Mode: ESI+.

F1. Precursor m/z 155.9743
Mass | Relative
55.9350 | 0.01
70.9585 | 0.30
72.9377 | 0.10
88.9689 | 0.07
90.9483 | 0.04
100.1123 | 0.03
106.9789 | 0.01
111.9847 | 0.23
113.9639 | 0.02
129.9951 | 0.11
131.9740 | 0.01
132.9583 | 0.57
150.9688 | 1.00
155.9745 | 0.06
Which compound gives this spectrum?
Reads as inorganic or metal-containing ion. Estimated probability 0.80. Elutes at 4.8 min.

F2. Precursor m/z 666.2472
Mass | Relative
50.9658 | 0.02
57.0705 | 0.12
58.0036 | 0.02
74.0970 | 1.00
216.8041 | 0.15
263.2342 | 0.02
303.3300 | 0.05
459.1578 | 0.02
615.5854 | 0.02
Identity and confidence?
Fragments with one fitting formula: 74.0970 C4H12N+, 57.0705 C4H9+. Elutes at 5.7 min.

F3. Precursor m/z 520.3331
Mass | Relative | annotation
73.0474 | 0.05 | 
76.9682 | 0.05 | 
87.0445 | 0.10 | C4H7O2+
89.0602 | 1.00 | C4H9O2+
91.0576 | 0.08 | 
133.0861 | 0.42 | C6H13O3+
167.0561 | 0.11 | C5H11O6+
177.1116 | 0.06 | 
192.9858 | 0.06 | 
211.7794 | 0.05 | 
217.2532 | 0.05 | 
223.9042 | 0.07 | 
228.2004 | 0.05 | 
264.0583 | 0.05 | 
292.3007 | 0.05 | C20H38N+
299.0618 | 0.11 | 
300.0617 | 0.12 | 
What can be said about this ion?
[M+NH4]+ of C22H46O12; best candidate, uncertain: undecaethylene glycol, OCCOCCOCCOCCOCCOCCOCCOCCOCCOCCOCCO. Likely class: Organooxygen compounds. Estimated probability 0.54. Elutes at 5.6 min.
Possible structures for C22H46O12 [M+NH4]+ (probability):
- undecaethylene glycol, OCCOCCOCCOCCOCCOCCOCCOCCOCCOCCOCCO (54%)
- none of these (46%)

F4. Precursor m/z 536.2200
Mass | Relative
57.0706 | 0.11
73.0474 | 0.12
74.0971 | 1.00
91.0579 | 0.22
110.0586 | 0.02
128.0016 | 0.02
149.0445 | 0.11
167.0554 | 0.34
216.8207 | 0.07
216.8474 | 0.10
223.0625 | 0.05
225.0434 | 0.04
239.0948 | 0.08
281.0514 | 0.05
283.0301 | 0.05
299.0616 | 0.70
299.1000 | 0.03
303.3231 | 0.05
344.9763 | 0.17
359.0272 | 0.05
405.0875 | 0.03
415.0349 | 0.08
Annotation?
Reads as siloxane background ion. Estimated probability 0.95. Elutes at 4.9 min.

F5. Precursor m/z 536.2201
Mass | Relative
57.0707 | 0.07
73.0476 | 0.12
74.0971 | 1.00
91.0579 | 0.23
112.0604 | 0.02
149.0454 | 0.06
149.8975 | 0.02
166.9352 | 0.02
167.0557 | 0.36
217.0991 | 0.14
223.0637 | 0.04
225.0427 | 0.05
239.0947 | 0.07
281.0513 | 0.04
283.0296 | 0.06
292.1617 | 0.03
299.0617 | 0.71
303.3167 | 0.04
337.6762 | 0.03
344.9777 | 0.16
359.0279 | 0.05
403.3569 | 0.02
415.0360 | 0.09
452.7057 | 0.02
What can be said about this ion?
Reads as siloxane background ion. Estimated probability 0.95. Elutes at 5.5 min.

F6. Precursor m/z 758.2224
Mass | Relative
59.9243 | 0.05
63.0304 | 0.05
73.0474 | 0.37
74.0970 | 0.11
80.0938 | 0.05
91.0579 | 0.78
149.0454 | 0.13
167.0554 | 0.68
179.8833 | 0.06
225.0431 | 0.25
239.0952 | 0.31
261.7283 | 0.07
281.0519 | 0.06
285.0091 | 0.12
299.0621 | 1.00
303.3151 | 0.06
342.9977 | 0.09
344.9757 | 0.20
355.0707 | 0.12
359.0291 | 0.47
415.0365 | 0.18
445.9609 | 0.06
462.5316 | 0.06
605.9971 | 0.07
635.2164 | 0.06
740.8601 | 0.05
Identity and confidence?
Reads as siloxane background ion. Estimated probability 0.95. Elutes at 5.9 min.

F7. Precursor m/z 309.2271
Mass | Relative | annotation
57.0342 | 0.06 | C3H5O+
59.0498 | 1.00 | C3H7O+
117.0910 | 0.09 | C6H13O2+ (C9H20O4 lost)
140.9453 | 0.05 | 
200.2497 | 0.06 | 
203.8658 | 0.06 | 
217.8414 | 0.28 | 
303.3186 | 0.10 | 
What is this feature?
Ion formula probably C15H33O6+. This spectrum alone may not be enough to confirm it. Estimated probability 0.55. Elutes at 5.4 min.

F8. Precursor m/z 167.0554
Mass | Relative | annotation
68.9985 | 0.04 | 
97.9820 | 0.04 | 
102.0010 | 0.04 | 
149.0450 | 0.18 | C5H9O5+ (H2O lost)
149.0573 | 0.04 | 
151.0236 | 0.10 | C4H7O6+ (CH4 lost)
156.0355 | 0.04 | 
167.0555 | 1.00 | C5H11O6+ (precursor)
Best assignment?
Likely formula C5H10O6 ([M+H]+, ion C5H11O6+). Estimated probability 0.74. Elutes at 5.1 min.
Possible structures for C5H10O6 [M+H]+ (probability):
- Xylonic acid, O=C(O)C(O)C(O)C(O)CO (33%)
- none of these (67%)

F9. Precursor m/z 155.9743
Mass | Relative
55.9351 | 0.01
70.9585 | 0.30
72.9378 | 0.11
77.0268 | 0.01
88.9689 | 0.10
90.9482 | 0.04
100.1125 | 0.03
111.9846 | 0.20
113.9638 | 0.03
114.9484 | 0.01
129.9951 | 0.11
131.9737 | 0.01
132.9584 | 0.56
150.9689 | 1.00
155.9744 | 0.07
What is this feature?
Reads as inorganic or metal-containing ion. Estimated probability 0.80. Elutes at 5.3 min.

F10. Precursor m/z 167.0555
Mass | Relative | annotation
93.0708 | 0.04 | 
94.1145 | 0.04 | 
107.0858 | 0.06 | 
149.0449 | 0.21 | C5H9O5+ (H2O lost)
151.0243 | 0.08 | C4H7O6+ (CH4 lost)
167.0557 | 1.00 | C5H11O6+ (precursor)
Best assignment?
Likely formula C5H10O6 ([M+H]+, ion C5H11O6+). Estimated probability 0.78. Elutes at 5.5 min.
Possible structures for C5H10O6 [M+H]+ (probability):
- Xylonic acid, O=C(O)C(O)C(O)C(O)CO (34%)
- none of these (66%)

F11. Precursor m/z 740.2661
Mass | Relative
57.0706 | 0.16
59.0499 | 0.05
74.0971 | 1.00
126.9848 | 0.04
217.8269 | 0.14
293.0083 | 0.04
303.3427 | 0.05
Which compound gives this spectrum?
Fragments with one fitting formula: 74.0971 C4H12N+, 57.0706 C4H9+. Elutes at 4.5 min.

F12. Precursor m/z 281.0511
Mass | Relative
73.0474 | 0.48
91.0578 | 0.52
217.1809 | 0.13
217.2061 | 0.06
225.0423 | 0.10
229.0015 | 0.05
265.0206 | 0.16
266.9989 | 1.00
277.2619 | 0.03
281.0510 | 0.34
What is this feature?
Reads as siloxane background ion. Estimated probability 0.95. Elutes at 5.7 min.

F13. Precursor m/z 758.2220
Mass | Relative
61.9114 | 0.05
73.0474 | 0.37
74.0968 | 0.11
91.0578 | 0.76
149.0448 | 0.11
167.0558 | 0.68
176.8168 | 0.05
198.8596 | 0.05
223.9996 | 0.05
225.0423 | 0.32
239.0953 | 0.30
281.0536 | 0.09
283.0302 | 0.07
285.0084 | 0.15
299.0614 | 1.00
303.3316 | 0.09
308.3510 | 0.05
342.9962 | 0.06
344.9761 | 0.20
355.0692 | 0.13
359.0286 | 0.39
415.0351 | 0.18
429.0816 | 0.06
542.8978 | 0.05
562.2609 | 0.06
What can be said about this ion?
Reads as siloxane background ion. Estimated probability 0.95. Elutes at 5.0 min.

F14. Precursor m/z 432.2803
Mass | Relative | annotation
89.0602 | 1.00 | C4H9O2+
91.0577 | 0.13 | 
133.0858 | 0.37 | C6H13O3+
160.9892 | 0.06 | 
177.1123 | 0.10 | C8H17O4+
238.9670 | 0.06 | 
258.2420 | 0.07 | 
265.2576 | 0.07 | 
281.9919 | 0.08 | 
Annotation?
[M+NH4]+ of C18H38O10, probably Nonaethylene glycol, OCCOCCOCCOCCOCCOCCOCCOCCOCCO. Likely class: Organooxygen compounds. Estimated probability 0.84. Elutes at 4.8 min.
Possible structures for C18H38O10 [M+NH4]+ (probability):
- Nonaethylene glycol, OCCOCCOCCOCCOCCOCCOCCOCCOCCO (84%)
- none of these (16%)

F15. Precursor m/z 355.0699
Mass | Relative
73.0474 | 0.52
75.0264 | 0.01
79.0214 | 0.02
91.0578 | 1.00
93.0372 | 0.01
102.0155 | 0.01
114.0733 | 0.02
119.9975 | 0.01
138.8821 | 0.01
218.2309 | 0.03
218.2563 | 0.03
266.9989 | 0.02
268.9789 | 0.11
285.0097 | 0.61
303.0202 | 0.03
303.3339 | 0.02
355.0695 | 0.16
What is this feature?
Reads as siloxane background ion. Estimated probability 0.95. Elutes at 5.8 min.

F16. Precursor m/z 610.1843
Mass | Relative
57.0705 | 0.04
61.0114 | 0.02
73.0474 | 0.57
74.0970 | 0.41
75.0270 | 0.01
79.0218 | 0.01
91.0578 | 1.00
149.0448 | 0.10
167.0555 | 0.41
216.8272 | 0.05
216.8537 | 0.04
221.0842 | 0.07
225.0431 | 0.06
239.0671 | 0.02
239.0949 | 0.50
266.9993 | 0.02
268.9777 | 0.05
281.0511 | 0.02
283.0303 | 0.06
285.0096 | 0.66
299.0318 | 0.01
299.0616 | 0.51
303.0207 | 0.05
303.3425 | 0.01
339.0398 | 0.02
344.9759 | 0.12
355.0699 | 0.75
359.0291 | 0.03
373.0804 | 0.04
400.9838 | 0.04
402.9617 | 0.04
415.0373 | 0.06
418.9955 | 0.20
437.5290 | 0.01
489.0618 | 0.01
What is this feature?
Reads as siloxane background ion. Estimated probability 0.95. Elutes at 4.9 min.

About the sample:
Acquired on: Q Exactive HF
Sample: method: C18 reverse phase, positive ESI, Q Exactive HF; run type: blank
Dataset: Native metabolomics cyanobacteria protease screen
Keywords: Native metabolomics, Cyanobacteria, Protease, Inhibitor
Repository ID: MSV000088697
